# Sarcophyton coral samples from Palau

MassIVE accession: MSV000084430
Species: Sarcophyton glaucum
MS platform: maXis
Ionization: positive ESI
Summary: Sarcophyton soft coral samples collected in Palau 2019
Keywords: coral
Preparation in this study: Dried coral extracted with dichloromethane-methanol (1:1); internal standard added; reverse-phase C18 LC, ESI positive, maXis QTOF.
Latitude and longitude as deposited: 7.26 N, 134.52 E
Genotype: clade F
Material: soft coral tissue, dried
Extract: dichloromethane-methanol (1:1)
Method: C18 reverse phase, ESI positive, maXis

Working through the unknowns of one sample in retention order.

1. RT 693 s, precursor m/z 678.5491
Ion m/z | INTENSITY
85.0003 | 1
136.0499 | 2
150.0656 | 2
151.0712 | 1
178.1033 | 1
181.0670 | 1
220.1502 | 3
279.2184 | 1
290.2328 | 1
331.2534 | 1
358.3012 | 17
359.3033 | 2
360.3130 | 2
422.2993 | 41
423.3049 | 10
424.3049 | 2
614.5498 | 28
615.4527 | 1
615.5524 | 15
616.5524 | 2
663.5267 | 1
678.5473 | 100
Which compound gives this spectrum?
Low-mass fragments fit 150.0656 C7H8N3O+, 136.0499 C6H6N3O+.

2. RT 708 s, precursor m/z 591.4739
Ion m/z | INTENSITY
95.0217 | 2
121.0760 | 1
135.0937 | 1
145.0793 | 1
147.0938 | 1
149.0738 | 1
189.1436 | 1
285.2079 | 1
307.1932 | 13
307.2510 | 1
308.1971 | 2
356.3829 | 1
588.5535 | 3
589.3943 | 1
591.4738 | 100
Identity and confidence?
Tentative formulas, best first: C35H63N2O5+, score 0.19. Low-mass fragments fit 121.0760 C7H9N2+.

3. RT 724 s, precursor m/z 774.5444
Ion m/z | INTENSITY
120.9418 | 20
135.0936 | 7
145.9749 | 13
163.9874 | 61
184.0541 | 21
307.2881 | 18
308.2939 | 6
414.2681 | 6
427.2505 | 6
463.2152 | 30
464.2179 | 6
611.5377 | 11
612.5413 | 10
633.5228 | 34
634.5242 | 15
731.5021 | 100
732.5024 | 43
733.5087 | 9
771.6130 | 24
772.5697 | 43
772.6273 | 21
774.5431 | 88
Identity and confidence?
Tentative composition C43H78NNaO7P+. This ion alone may not settle the call.

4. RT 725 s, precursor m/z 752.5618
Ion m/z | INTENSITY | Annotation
93.0409 | 5 | 
119.0605 | 5 | 
133.0777 | 8 | 
149.1124 | 5 | 
161.1105 | 6 | 
163.9911 | 4 | 
184.0555 | 5 | 
203.1624 | 19 | 
269.2158 | 5 | 
294.2988 | 9 | 
307.2880 | 10 | 
321.3041 | 6 | 
349.1949 | 14 | C27H25+
361.2654 | 100 | 
362.2662 | 26 | 
363.2679 | 9 | 
392.2843 | 32 | 
393.2869 | 8 | 
611.5372 | 8 | 
612.5424 | 6 | 
709.5145 | 5 | C41H74O7P+ loss of C2H5N
752.5554 | 8 | precursor
Identity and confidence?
Tentative composition C43H79NO7P+. A better scan would help confirm this.

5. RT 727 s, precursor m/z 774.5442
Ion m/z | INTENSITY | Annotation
120.9417 | 32 | 
145.9755 | 13 | C4H3O4P+•
163.9880 | 70 | 
184.0549 | 18 | 
307.2889 | 27 | 
414.2683 | 7 | 
445.2635 | 8 | 
463.2174 | 24 | 
464.2253 | 8 | 
611.5428 | 13 | 
612.5377 | 5 | 
633.5243 | 44 | 
634.5234 | 21 | 
635.5310 | 5 | 
651.5316 | 9 | 
652.5367 | 5 | 
731.5012 | 100 | C41H73NaO7P+ loss of C2H5N
732.5065 | 55 | C41H74NaO7P+•
733.5106 | 13 | 
771.6205 | 9 | 
772.5729 | 18 | 
774.5449 | 97 | precursor
Best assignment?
A weak lead: PE O-38:5, C43H78NO7P, [M+Na]+. This ion alone may not settle the call.

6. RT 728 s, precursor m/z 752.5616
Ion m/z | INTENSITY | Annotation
93.0414 | 4 | 
95.0574 | 3 | 
107.0593 | 4 | 
119.0603 | 4 | 
121.0775 | 4 | 
133.0774 | 5 | 
147.0945 | 4 | 
161.1097 | 3 | 
203.1626 | 12 | 
269.2127 | 6 | 
287.2231 | 4 | 
294.3057 | 8 | 
307.2891 | 13 | 
308.2968 | 4 | 
330.2702 | 4 | 
349.1905 | 5 | 
361.2655 | 100 | 
362.2701 | 24 | 
392.2856 | 30 | 
393.2881 | 9 | 
611.5381 | 8 | C41H71O3+ loss of C2H8NO4P
612.5435 | 5 | 
What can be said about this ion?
Tentative composition C43H79NO7P+. A better scan would help confirm this.

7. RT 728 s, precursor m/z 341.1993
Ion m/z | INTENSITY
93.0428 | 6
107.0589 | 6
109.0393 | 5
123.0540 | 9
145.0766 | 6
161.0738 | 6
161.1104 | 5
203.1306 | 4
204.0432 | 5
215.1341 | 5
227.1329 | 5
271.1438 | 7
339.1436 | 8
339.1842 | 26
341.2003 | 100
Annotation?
Low-mass fragments fit 145.0766 C9H9N2+, 109.0393 C5H5N2O+.

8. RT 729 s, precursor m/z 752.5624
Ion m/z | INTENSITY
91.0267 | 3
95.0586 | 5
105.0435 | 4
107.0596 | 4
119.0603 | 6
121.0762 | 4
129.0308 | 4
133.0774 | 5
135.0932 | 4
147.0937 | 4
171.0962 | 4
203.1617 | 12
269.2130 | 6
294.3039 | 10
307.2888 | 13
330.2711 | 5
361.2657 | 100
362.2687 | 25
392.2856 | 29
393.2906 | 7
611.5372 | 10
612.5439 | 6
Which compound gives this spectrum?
Tentative composition C43H79NO7P+. A better scan would help confirm this.
